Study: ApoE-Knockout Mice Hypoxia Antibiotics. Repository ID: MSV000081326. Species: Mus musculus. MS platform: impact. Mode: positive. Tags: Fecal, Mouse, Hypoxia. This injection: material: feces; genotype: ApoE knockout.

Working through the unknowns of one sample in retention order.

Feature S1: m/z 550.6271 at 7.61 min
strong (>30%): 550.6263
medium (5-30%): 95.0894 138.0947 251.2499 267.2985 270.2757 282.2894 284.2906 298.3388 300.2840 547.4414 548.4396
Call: Tentative composition C38H80N+.

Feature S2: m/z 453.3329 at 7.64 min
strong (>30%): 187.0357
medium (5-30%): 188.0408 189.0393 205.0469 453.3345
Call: Tentative composition C28H46NaO3+. Another ion of the same compound would help confirm this.
Assigned peaks: 187.0357 = C9H8NaO3+; 453.3345 = C28H46NaO3+ precursor

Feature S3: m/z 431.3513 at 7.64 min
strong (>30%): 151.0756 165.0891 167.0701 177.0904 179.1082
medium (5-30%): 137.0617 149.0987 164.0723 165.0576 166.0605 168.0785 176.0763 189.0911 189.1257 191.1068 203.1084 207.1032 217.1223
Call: Tentative composition C28H47O3+. A better scan would help confirm this.

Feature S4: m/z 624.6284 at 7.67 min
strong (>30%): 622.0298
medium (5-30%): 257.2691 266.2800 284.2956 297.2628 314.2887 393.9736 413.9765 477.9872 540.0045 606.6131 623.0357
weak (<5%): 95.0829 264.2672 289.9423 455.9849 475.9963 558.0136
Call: Tentative composition C40H82NO3+. Much of the strong signal is not assigned to this ion.

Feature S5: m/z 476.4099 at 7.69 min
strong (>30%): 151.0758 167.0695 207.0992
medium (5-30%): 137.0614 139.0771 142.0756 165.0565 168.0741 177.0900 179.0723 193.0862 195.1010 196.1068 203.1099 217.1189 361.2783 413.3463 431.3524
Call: Tentative composition C30H54NO3+.
Assigned peaks: 151.0758 = C9H11O2+; 167.0695 = C9H11O3+; 177.0900 = C11H13O2+; 193.0862 = C11H13O3+; 195.1010 = C11H15O3+; 431.3524 = C28H47O3+ loss of C2H7N
Candidates for C30H50O3 [M+NH4]+, with the chance of each: CC(=O)Oc1cc2c(c(C)c1C)OC(C)(CCCC(C)CCCC(C)CCCC(C)C)CC2, p=0.15; Cc1c(C)c(C(=O)O)c(C)c2c1OC(C)(CCCC(C)CCCC(C)CCCC(C)C)CC2, p=0.04; Cc1c(C)c2c(c(C)c1OC=O)CCC(C)(CCCC(C)CCCC(C)CCCC(C)C)O2, p=0.04; something else, p=0.77

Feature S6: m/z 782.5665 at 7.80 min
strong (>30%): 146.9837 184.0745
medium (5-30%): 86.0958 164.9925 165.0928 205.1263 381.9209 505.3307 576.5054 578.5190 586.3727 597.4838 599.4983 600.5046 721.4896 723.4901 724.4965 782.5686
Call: Ion C44H81NO8P+, likely [M+H]+ of C44H80NO8P; structure open. Likely class: Glycerophospholipids.
Assigned peaks: 86.0958 = C5H12N+; 146.9837 = C4H4O4P+; 184.0745 = C12H10NO+; 782.5686 = C44H81NO8P+ precursor

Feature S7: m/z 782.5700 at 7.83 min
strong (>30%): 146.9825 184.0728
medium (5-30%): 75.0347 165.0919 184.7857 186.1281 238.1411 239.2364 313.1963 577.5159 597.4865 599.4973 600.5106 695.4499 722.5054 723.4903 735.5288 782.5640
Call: Tentative composition C44H81NO8P+. Likely class: Glycerophospholipids.
Assigned peaks: 184.0728 = C5H15NO4P+; 186.1281 = C13H16N+; 239.2364 = C16H31O+; 313.1963 = C24H25+; 577.5159 = C37H69O4+; 735.5288 = C43H76O7P+ loss of CH5NO; 782.5640 = C44H81NO8P+ precursor

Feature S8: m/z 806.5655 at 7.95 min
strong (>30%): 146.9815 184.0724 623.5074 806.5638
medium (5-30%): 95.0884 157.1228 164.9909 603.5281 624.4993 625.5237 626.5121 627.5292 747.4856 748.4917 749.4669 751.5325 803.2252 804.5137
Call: Ion C46H81NO8P+, likely [M+H]+ of C46H80NO8P; structure open. Likely class: Glycerophospholipids.
Assigned peaks: 157.1228 = C9H17O2+; 184.0724 = C5H15NO4P+; 748.4917 = C42H71NO8P+ loss of C4H10; 751.5325 = C46H74NO5P+•; 806.5638 = C46H81NO8P+ precursor

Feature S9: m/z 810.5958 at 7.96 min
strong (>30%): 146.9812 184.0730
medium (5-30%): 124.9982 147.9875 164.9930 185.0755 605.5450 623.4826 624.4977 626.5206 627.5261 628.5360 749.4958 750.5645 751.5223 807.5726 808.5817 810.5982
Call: Likely the lipid PC 38:4 (C46H84NO8P, [M+H]+).
Assigned peaks: 184.0730 = C5H15NO4P+; 623.4826 = C37H68O5P+ loss of C9H17NO3; 624.4977 = C33H71NO7P+ loss of C13H14O; 751.5223 = C43H76O8P+ loss of C3H9N; 810.5982 = C46H85NO8P+ precursor
